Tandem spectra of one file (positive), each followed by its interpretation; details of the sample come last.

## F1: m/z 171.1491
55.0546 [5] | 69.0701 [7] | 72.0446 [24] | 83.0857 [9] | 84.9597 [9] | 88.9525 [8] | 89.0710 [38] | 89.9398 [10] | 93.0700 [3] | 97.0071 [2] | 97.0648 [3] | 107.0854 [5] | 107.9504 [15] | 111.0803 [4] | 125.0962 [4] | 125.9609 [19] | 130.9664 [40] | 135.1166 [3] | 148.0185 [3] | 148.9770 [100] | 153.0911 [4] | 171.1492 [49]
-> Best ion formula, uncertain: C9H19N2O+. Much of the strong signal is not assigned to this ion. tR 1.6 min.

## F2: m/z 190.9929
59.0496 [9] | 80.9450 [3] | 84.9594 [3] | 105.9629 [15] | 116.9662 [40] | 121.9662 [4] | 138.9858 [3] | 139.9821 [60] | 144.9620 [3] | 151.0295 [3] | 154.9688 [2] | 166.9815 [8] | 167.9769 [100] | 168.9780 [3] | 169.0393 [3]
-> Reads as inorganic or metal-containing ion. (p = 0.80). tR 1.6 min.

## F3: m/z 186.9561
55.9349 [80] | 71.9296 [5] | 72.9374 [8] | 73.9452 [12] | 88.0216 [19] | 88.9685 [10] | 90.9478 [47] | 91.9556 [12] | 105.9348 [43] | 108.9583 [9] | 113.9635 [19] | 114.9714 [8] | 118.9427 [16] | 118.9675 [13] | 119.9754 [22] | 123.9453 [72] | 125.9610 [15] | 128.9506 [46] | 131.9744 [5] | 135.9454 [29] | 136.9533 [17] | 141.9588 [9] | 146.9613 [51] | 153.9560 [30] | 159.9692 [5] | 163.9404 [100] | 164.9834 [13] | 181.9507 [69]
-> Reads as inorganic or metal-containing ion. (p = 0.80). tR 1.6 min.

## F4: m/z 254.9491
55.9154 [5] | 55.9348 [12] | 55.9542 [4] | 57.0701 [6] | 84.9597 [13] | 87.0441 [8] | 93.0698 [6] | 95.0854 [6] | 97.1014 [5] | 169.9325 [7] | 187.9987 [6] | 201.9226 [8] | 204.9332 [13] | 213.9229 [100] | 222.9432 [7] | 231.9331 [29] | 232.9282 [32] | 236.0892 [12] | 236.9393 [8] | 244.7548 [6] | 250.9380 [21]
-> Reads as inorganic or metal-containing ion. (p = 0.80). tR 1.7 min.

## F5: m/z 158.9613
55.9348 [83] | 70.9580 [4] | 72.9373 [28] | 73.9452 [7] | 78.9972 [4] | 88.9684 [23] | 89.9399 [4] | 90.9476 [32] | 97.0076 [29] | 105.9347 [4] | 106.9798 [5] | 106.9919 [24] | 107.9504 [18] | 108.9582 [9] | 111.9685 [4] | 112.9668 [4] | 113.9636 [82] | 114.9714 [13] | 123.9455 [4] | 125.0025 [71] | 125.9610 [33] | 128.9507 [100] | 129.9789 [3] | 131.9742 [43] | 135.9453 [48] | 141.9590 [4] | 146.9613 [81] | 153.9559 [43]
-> Reads as inorganic or metal-containing ion. (p = 0.80). tR 1.7 min.

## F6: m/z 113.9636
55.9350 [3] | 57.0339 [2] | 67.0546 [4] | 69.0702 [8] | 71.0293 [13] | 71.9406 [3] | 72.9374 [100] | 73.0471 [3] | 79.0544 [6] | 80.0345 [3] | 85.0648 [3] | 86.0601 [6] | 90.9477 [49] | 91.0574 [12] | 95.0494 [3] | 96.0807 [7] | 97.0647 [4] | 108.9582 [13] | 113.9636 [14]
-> Reads as iron adduct ion (FeC2H4NO+). (p = 0.97). tR 1.7 min.

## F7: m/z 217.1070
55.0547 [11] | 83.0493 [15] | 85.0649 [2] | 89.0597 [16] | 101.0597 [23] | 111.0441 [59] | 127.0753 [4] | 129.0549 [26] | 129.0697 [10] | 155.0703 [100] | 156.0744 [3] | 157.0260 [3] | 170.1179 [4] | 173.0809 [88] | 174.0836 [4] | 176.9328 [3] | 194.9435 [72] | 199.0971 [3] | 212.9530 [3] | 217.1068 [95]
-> Tentatively Lactone G (AA-DEG), O=C1CCCCC(=O)OCCOCCO1 (C10H16O5, [M+H]+). This scan alone may not settle the call. (p = 0.57). tR 1.7 min.
Annotated peaks: 55.0547: C4H7+; 83.0493: C5H7O+; 89.0597: C4H9O2+; 101.0597: C5H9O2+; 111.0441: C6H7O2+; 129.0549: C6H9O3+ (C4H8O2 lost); 155.0703: C8H11O3+ (C2H6O2 lost); 173.0809: C8H13O4+ (C2H4O lost); 217.1068: precursor
Possible structures for C10H16O5 [M+H]+ (probability): 57% Lactone G (AA-DEG), O=C1CCCCC(=O)OCCOCCO1; 43% other

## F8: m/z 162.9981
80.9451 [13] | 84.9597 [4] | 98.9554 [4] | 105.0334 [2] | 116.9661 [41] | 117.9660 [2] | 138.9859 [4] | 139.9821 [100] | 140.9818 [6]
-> Reads as inorganic or metal-containing ion. (p = 0.80). tR 1.8 min.

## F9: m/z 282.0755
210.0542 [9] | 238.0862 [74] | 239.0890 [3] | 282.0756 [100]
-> Likely formula C16H11NO4 ([M+H]+, ion C16H12NO4+). (p = 0.82). tR 1.8 min.
Annotated peaks: 210.0542: C13H8NO2+ (C3H4O2 lost); 238.0862: C15H12NO2+ (CO2 lost); 282.0756: precursor

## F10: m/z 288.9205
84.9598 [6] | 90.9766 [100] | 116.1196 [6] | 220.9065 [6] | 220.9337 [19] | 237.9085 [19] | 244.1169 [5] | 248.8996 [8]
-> Reads as inorganic or metal-containing ion. (p = 0.80). tR 1.8 min.

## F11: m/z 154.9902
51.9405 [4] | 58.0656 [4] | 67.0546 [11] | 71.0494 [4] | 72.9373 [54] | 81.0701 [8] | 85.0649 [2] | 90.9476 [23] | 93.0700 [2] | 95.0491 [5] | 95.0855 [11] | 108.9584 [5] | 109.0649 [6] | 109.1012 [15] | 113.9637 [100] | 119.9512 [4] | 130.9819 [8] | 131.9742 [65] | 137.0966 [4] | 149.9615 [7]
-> Reads as inorganic or metal-containing ion. (p = 0.80). tR 1.8 min.

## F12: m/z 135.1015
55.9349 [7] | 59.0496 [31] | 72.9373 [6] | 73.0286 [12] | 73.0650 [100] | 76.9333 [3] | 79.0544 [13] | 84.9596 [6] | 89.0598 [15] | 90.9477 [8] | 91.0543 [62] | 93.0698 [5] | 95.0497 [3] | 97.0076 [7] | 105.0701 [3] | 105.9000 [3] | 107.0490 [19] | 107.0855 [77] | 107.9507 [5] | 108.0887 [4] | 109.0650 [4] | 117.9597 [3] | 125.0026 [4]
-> Likely formula C6H14O3 ([M+H]+, ion C6H15O3+). tR 1.8 min.

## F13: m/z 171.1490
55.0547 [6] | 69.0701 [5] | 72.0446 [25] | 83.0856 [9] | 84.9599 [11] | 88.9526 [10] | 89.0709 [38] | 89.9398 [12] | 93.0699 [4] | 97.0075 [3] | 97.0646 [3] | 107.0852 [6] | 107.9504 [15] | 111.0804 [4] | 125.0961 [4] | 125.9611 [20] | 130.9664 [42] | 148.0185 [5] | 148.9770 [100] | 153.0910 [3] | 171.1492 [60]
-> Best ion formula, uncertain: C9H19N2O+. Much of the strong signal is not assigned to this ion. tR 1.8 min.

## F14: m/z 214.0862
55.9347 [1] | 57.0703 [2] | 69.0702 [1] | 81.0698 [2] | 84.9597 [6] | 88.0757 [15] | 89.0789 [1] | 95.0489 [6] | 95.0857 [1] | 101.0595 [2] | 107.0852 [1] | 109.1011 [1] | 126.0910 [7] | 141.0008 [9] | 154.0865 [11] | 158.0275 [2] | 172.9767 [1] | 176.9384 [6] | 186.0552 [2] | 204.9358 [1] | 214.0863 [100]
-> Best ion formula, uncertain: C13H12NO2+. tR 1.9 min.

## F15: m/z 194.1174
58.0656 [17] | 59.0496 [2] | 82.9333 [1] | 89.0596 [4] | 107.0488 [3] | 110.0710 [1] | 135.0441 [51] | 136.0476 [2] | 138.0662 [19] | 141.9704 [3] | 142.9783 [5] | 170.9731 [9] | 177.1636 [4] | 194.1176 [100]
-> Tentatively (4-carboxyphenyl)methyl-trimethylazanium, C[N+](C)(C)Cc1ccc(C(=O)O)cc1 (C11H16NO2, [M]+). (p = 0.53). tR 1.9 min.
Annotated peaks: 58.0656: C3H8N+; 59.0496: C3H7O+; 107.0488: C7H7O+ (C4H9NO lost); 135.0441: C8H7O2+ (C3H9N lost); 194.1176: precursor
Possible structures for C11H16NO2 [M]+ (probability): 53% (4-carboxyphenyl)methyl-trimethylazanium, C[N+](C)(C)Cc1ccc(C(=O)O)cc1; 6% (3-carboxyphenyl)methyl-trimethylazanium, C[N+](C)(C)Cc1cccc(C(=O)O)c1; 41% other

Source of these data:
MS platform: Q Exactive
Material: standard mix
Method: C18 RP UHPLC positive, Q Exactive
Run type: standard
Data set: Neurogerm Core buffer-stored samples.
